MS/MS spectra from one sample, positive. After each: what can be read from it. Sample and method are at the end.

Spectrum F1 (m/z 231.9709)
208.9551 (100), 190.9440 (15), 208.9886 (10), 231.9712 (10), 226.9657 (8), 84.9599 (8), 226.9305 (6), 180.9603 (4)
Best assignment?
Likely inorganic or metal-containing ion. Eluted at 0.6 min.

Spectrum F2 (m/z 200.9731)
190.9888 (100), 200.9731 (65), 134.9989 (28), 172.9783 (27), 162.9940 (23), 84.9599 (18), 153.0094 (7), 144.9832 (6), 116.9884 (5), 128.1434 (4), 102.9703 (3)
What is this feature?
Likely calcium adduct ion: CaC8H3NO3+. Eluted at 0.6 min.

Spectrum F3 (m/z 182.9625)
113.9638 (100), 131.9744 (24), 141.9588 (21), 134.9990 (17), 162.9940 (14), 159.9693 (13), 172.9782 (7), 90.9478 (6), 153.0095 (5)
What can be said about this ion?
Likely inorganic or metal-containing ion. A better scan would help confirm this. Eluted at 0.6 min.

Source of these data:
Source given for the study: Ocean Environmental Samples
Acquired on: Q Exactive
Method: Q Exactive
Project: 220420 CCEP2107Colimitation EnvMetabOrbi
Tags: Ocean
